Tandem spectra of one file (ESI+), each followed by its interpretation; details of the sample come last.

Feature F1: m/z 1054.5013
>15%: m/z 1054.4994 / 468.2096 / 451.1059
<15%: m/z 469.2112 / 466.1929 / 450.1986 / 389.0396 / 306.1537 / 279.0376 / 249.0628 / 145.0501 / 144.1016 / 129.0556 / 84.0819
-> Fragments with one fitting formula: 129.0556 C6H9O3+, 84.0819 C5H10N+. No confident formula. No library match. Elutes at 5.6 min.

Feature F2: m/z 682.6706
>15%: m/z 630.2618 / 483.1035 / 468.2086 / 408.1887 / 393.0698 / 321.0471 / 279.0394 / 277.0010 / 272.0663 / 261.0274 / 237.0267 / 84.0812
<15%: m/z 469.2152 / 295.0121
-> Fragments with one fitting formula: 84.0812 C5H10N+. Commonly read as 84.0812 (lysine or pipecolate immonium), though other structures fit. No confident formula. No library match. Elutes at 5.7 min.

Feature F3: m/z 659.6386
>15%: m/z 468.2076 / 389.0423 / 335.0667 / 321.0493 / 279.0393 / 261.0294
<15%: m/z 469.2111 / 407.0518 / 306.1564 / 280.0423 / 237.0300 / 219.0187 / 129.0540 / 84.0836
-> No confident formula. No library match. Elutes at 5.6 min.

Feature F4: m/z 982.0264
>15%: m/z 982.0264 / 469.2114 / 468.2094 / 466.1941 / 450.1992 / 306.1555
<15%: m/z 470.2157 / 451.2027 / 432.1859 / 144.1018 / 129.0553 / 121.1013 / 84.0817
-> Fragments with one fitting formula: 129.0553 C6H9O3+, 84.0817 C5H10N+. No confident formula. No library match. Elutes at 5.7 min.

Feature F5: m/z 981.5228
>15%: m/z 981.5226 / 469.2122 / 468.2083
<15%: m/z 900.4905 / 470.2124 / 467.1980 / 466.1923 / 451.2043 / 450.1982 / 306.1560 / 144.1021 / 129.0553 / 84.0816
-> Fragments with one fitting formula: 129.0553 C6H9O3+, 84.0816 C5H10N+. No confident formula. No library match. Elutes at 5.7 min.

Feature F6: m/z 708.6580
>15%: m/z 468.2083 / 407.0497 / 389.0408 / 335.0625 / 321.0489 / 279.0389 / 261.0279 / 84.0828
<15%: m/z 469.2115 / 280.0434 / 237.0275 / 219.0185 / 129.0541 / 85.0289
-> Fragments with one fitting formula: 85.0289 C4H5O2+. No confident formula. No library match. Elutes at 5.6 min.

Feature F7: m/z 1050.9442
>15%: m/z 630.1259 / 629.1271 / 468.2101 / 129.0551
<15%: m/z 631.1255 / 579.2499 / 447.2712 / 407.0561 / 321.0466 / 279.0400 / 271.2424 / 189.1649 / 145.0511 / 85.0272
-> No confident formula. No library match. Elutes at 5.6 min.

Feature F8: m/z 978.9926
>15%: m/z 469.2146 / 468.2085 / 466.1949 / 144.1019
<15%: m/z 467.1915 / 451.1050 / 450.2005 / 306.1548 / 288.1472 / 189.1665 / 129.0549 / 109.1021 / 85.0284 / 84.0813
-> Fragments with one fitting formula: 85.0284 C4H5O2+, 84.0813 C5H10N+. No confident formula. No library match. Elutes at 5.7 min.

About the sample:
Source given for the study: food metagenome
Acquired on: maXis
Preparation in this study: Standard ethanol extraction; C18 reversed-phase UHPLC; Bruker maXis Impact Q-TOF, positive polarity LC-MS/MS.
Extract: ethanol
Material: small red bell pepper with peel
Method: C18 RP-UHPLC, positive mode LC-MS/MS, Bruker maXis Impact
Data set: GFOP - Food - Plate2 fruit vegetable
MassIVE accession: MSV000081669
